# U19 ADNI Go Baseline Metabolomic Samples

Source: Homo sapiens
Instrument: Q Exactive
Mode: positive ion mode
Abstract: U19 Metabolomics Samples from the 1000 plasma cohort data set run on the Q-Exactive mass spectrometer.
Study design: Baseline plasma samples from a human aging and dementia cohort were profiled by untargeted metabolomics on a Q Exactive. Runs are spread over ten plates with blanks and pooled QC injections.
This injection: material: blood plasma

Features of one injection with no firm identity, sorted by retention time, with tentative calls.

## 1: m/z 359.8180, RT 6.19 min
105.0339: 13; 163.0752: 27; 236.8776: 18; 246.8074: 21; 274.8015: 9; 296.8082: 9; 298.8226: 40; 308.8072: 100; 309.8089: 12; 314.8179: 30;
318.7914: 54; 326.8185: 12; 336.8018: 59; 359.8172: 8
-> Reads as inorganic or metal-containing ion.

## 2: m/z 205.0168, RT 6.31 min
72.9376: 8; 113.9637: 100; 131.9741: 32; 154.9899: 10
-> Reads as inorganic or metal-containing ion.

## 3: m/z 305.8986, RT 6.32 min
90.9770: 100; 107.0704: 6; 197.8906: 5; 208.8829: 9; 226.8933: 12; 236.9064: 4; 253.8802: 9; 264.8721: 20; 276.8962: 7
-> Reads as inorganic or metal-containing ion.

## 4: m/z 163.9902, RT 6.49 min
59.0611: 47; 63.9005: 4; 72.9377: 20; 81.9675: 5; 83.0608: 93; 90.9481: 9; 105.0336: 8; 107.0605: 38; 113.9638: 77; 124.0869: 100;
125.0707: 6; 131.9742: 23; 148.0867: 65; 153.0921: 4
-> Formula: undetermined. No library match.

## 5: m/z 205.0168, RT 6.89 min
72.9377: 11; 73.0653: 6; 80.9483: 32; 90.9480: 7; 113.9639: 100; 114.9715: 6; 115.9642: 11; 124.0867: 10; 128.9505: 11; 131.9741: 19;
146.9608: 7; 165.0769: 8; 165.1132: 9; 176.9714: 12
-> Reads as inorganic or metal-containing ion.

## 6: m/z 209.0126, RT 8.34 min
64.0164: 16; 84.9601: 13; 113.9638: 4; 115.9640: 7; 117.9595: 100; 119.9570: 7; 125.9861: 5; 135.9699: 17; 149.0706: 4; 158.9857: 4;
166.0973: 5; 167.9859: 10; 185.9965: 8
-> Reads as inorganic or metal-containing ion.

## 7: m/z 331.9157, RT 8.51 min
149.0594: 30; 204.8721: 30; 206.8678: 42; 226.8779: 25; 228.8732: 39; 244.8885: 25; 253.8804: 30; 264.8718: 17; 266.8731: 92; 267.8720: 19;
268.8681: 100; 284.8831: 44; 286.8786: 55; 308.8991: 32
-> Reads as inorganic or metal-containing ion.

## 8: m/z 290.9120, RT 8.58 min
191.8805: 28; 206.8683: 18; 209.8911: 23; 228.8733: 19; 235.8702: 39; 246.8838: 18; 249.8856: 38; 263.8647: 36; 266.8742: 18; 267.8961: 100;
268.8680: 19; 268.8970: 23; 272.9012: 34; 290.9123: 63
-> Reads as inorganic or metal-containing ion.

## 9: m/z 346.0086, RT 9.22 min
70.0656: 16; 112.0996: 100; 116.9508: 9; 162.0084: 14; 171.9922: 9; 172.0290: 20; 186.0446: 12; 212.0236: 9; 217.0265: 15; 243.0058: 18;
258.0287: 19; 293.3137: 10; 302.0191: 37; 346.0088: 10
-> Neutral losses: CO2 to 302.0191. Formula: undetermined. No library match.

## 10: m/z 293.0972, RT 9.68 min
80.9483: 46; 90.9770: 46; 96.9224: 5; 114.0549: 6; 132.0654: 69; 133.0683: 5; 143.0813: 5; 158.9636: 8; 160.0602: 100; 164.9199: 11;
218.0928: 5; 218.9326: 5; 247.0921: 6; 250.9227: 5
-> [M+H]+ of C10H16N2O8; best candidate, uncertain: EDTA, O=C(O)CN(CCN(CC(=O)O)CC(=O)O)CC(=O)O. The call may need more than this one scan.
Ranked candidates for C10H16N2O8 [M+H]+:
- EDTA, O=C(O)CN(CCN(CC(=O)O)CC(=O)O)CC(=O)O, p=0.52
- O=CC(O)N(CCN(CC(=O)O)CC(=O)O)CC(=O)O, p=0.03
- none of these, p=0.45
Assigned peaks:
- 114.0549 = C5H8NO2+
- 132.0654 = C5H10NO3+
- 143.0813 = C6H11N2O2+
- 160.0602 = C6H10NO4+
- 247.0921 = C9H15N2O6+

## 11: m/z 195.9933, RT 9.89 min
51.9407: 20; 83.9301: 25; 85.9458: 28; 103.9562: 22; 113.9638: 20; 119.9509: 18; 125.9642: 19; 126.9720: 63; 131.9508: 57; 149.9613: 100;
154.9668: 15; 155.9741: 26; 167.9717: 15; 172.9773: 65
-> Reads as inorganic or metal-containing ion.
